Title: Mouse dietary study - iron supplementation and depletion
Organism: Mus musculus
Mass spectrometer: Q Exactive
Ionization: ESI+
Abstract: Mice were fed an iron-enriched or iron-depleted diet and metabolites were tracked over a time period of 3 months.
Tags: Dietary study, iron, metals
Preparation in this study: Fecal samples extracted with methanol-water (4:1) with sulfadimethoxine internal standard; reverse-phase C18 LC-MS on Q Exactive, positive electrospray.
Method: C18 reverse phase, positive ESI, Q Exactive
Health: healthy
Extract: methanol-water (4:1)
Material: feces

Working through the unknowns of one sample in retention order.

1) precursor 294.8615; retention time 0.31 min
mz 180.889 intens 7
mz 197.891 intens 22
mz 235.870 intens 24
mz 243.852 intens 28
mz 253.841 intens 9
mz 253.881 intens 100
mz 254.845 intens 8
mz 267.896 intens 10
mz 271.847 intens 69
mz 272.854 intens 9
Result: Likely inorganic or metal-containing ion. Estimated probability 0.80.

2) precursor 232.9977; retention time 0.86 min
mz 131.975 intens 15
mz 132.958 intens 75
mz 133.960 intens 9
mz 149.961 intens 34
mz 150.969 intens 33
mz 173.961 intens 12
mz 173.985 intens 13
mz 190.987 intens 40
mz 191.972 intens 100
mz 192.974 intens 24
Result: Likely inorganic or metal-containing ion. Estimated probability 0.80.

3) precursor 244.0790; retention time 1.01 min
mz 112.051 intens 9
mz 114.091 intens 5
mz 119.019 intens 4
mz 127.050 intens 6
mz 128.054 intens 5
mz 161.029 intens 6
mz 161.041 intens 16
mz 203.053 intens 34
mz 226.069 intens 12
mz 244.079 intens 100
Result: Mass differences fit H2O to 226.069. C8H15NNaO6+; most likely C8H15NO6 as [M+Na]+. No structure assigned. A better scan would help confirm this. Estimated probability 0.91.
Ranked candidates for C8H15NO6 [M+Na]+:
26% N-Acetyl-D-Mannosamine, CC(=O)NC(C=O)C(O)C(O)C(O)CO
8% N-acetylglucosamine, CC(=O)NC1C(O)OC(CO)C(O)C1O
66% something else

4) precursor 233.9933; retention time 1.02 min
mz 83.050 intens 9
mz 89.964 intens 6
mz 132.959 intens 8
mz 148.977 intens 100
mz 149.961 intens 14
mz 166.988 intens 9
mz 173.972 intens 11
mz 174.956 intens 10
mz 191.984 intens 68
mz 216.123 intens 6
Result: Likely inorganic or metal-containing ion. Estimated probability 0.80.

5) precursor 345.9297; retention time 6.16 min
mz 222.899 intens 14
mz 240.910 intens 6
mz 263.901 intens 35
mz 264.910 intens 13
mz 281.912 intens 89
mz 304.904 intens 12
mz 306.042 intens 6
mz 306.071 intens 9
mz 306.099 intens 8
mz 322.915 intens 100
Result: Likely inorganic or metal-containing ion. Estimated probability 0.80.

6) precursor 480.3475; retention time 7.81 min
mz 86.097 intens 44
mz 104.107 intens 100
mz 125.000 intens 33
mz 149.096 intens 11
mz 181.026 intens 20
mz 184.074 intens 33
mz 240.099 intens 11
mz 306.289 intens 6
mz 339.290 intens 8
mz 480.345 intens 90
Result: No confident formula. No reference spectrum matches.

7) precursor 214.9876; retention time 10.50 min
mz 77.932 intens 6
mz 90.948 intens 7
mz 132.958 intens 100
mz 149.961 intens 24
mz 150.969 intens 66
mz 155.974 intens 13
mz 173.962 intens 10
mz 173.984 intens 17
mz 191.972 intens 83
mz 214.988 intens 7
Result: Likely inorganic or metal-containing ion. Estimated probability 0.80.

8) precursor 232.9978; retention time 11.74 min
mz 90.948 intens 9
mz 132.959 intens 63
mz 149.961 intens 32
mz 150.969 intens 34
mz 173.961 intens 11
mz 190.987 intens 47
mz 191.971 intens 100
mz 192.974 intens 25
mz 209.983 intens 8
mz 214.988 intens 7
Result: Likely inorganic or metal-containing ion. Estimated probability 0.80.
